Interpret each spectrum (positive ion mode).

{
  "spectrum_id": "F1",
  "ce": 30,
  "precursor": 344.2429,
  "peaks": [[88.1119, 100, "C5H14N+"], [111.0809, 43, "C7H11O+"], [115.8954, 42], [136.9101, 37]]
}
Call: Best ion formula, uncertain: C18H34NO5+. The spectrum may be mixed. Elutes at 1680 s.

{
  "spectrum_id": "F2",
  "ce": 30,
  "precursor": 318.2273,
  "peaks": [[51.0093, 34, "C3HN+•"], [97.0649, 60, "C6H9O+"], [99.0439, 100, "C5H7O2+"], [101.0594, 41, "C5H9O2+"], [115.0754, 52, "C6H11O2+"], [123.0798, 47, "C8H11O+"], [157.0860, 59, "C8H13O3+"]]
}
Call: Best ion formula, uncertain: C16H32NO5+. The spectrum may be mixed. Elutes at 1680 s.

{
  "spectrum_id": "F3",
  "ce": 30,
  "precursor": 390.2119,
  "peaks": [[74.0962, 54], [88.1116, 100], [149.0226, 87, "C8H5O3+"], [355.0966, 54], [359.4180, 52], [386.0434, 56]]
}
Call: Best ion formula, uncertain: C18H32NO8+. This scan alone may not settle the call. The spectrum may be mixed. Elutes at 1680 s.

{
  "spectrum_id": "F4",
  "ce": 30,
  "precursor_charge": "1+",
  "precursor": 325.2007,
  "peaks": [[97.0636, 77, "C6H9O+"], [109.9925, 88], [123.0798, 100, "C8H11O+"], [184.1566, 72]]
}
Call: Composition C18H29O5+; not identified further. This scan alone may not settle the call. The spectrum may be mixed. Elutes at 1680 s.

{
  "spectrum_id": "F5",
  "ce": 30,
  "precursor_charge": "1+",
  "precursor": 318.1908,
  "peaks": [[97.0645, 73, "C6H9O+"], [99.0438, 100, "C5H7O2+"], [101.0598, 66, "C5H9O2+"], [113.0592, 32, "C6H9O2+"], [114.1087, 24], [115.0751, 74, "C6H11O2+"], [123.0805, 33, "C8H11O+"], [157.0863, 48, "C8H13O3+"], [292.6852, 27]]
}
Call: Best ion formula, uncertain: C15H28NO6+. Elutes at 1681 s.

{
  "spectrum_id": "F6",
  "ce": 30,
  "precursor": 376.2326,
  "peaks": [[71.0583, 40], [88.1123, 100, "C5H14N+"], [90.0000, 43], [97.0648, 50, "C6H9O+"], [99.0437, 78, "C5H7O2+"], [113.0598, 58, "C6H9O2+"], [123.0804, 49, "C8H11O+"], [132.8597, 41], [291.7035, 49]]
}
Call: Best ion formula, uncertain: C18H34NO7+. Elutes at 1681 s.

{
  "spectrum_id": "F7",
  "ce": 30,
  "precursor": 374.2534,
  "peaks": [[68.9831, 40], [74.0962, 93, "C4H12N+"], [77.0150, 44], [88.1118, 100, "C5H14N+"], [169.0855, 54, "C9H13O3+"]]
}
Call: Best ion formula, uncertain: C19H36NO6+. The spectrum may be mixed. Elutes at 1681 s.

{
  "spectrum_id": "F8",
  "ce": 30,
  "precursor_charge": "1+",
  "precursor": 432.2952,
  "peaks": [[74.0965, 28, "C4H12N+"], [78.1117, 21], [88.1119, 100, "C5H14N+"], [102.1278, 35, "C6H16N+"]]
}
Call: Best ion formula, uncertain: C22H42NO7+. The spectrum may be mixed. Elutes at 1681 s.
Possible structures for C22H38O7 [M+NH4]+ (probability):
Ascorbyl palmitate, CCCCCCCCCCCCCCCC(=O)OCC(O)C1OC(=O)C(O)=C1O (30%)
none of these (70%)

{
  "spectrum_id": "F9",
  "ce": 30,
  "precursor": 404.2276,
  "peaks": [[54.9342, 25], [88.1122, 100, "C5H14N+"], [123.0798, 34, "C8H11O+"], [137.1662, 23], [179.8009, 25]]
}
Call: Best ion formula, uncertain: C19H34NO8+. The spectrum may be mixed. Elutes at 1681 s.

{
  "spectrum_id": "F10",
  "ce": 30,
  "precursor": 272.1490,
  "peaks": [[56.9694, 29], [111.0438, 81, "C6H7O2+"], [167.1067, 100, "C10H15O2+"], [185.8934, 29], [209.1172, 36, "C12H17O3+"], [255.1566, 29]]
}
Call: Best ion formula, uncertain: C13H22NO5+. The spectrum may be mixed. Elutes at 1682 s.

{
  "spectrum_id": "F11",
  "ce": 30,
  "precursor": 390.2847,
  "peaks": [[74.0963, 81, "C4H12N+"], [88.1121, 97, "C5H14N+"], [97.0644, 88, "C6H9O+"], [149.0235, 100, "C8H5O3+"], [167.0339, 70, "C8H7O4+"]]
}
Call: Best ion formula, uncertain: C20H40NO6+. This ion alone may not settle the call. The spectrum may be mixed. Elutes at 1682 s.

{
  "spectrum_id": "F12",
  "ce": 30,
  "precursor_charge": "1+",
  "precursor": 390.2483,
  "peaks": [[59.0603, 25], [60.0806, 12, "C3H10N+"], [74.0962, 56, "C4H12N+"], [88.1119, 100, "C5H14N+"], [95.0854, 15, "C7H11+"], [97.0645, 33, "C6H9O+"], [99.0438, 39, "C5H7O2+"], [99.0801, 13, "C6H11O+"], [101.0594, 24, "C5H9O2+"], [102.1275, 14, "C6H16N+"], [109.0644, 24, "C7H9O+"], [109.1009, 11, "C8H13+"], [111.0436, 12, "C6H7O2+"], [111.0804, 23, "C7H11O+"], [113.0595, 32, "C6H9O2+"], [115.0751, 22, "C6H11O2+"], [121.1006, 14, "C9H13+"], [123.0800, 32, "C8H11O+"], [125.0595, 9, "C7H9O2+"], [125.0958, 9, "C8H13O+"], [127.0751, 15, "C7H11O2+"], [137.0962, 9, "C9H13O+"], [139.0753, 10, "C8H11O2+"], [149.0231, 54, "C8H5O3+"], [153.0910, 9, "C9H13O2+"], [157.0859, 12, "C8H13O3+"], [169.0856, 42, "C9H13O3+"], [171.1018, 9, "C9H15O3+"]]
}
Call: Best ion formula, uncertain: C19H36NO7+. This scan alone may not settle the call. Elutes at 1682 s.

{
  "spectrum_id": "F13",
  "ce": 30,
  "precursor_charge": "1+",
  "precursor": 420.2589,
  "peaks": [[86.9892, 74], [97.0647, 68, "C6H9O+"], [99.0441, 100, "C5H7O2+"], [115.0760, 74, "C6H11O2+"], [179.2295, 63]]
}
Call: Best ion formula, uncertain: C20H38NO8+. This scan alone may not settle the call. Elutes at 1682 s.

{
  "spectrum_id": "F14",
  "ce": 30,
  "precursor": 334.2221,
  "peaks": [[97.0646, 100, "C6H9O+"], [99.0438, 40, "C5H7O2+"], [101.0595, 36, "C5H9O2+"], [112.1381, 25], [113.0596, 97, "C6H9O2+"], [115.0751, 56, "C6H11O2+"]]
}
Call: Best ion formula, uncertain: C16H32NO6+. The spectrum may be mixed. Elutes at 1683 s.

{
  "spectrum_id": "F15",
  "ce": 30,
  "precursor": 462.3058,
  "peaks": [[88.1118, 90, "C5H14N+"], [97.0643, 100, "C6H9O+"], [99.0438, 63, "C5H7O2+"], [102.1272, 53, "C6H16N+"], [114.0384, 48], [202.9481, 45]]
}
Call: Best ion formula, uncertain: C23H44NO8+. This ion alone may not settle the call. Elutes at 1683 s.

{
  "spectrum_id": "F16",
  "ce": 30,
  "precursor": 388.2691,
  "peaks": [[55.9385, 21], [74.0961, 26, "C4H12N+"], [88.1116, 100, "C5H14N+"], [100.0609, 22], [123.0804, 22, "C8H11O+"], [153.0518, 18], [169.0866, 25], [309.1354, 19], [384.4411, 20]]
}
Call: Best ion formula, uncertain: C20H38NO6+. This scan alone may not settle the call. The spectrum may be mixed. Elutes at 1683 s.

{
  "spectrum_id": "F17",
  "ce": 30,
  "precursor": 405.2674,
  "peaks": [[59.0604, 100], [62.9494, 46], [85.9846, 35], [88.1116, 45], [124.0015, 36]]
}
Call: Best ion formula, uncertain: C20H38NO7+. The selected precursor is its M+1 isotope peak. The spectrum may be mixed. Elutes at 1683 s.

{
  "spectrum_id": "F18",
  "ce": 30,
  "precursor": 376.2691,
  "peaks": [[59.0603, 67], [88.1120, 70, "C5H14N+"], [97.0646, 100, "C6H9O+"], [99.0440, 91, "C5H7O2+"], [113.0594, 75, "C6H9O2+"], [115.0761, 61, "C6H11O2+"]]
}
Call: Best ion formula, uncertain: C19H38NO6+. This scan alone may not settle the call. The spectrum may be mixed. Elutes at 1683 s.

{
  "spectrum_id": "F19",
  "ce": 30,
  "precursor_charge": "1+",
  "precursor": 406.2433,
  "peaks": [[55.0542, 11, "C4H7+"], [59.0603, 27], [60.0808, 13], [73.0648, 11, "C4H9O+"], [74.0964, 20], [85.0649, 11, "C5H9O+"], [88.1118, 100], [95.0854, 17, "C7H11+"], [97.0645, 54, "C6H9O+"], [99.0438, 43, "C5H7O2+"], [99.0805, 13, "C6H11O+"], [101.0595, 33, "C5H9O2+"], [102.1278, 18], [109.0650, 19, "C7H9O+"], [109.1011, 12, "C8H13+"], [111.0803, 20, "C7H11O+"], [113.0596, 29, "C6H9O2+"], [115.0752, 27, "C6H11O2+"], [121.1007, 20, "C9H13+"], [123.0802, 43, "C8H11O+"], [127.0753, 10, "C7H11O2+"], [137.0961, 14, "C9H13O+"], [139.0754, 10, "C8H11O2+"], [141.0915, 13, "C8H13O2+"], [155.1066, 10, "C9H15O2+"], [157.0862, 17, "C8H13O3+"], [169.0855, 30, "C9H13O3+"], [406.2394, 13, "precursor"]]
}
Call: Best ion formula, uncertain: C19H36NO8+. Elutes at 1684 s.

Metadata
Organism: Caenorhabditis elegans
MS platform: Thermo Orbitrap ID-X Tribrid
Time: day 1 adult
Method: positive mode lipidomics, C18
Genotype: wild type
Medium: NGM plates with OP50, 51 mM NaCl
Material: whole worms (day 1 adults)
Sample: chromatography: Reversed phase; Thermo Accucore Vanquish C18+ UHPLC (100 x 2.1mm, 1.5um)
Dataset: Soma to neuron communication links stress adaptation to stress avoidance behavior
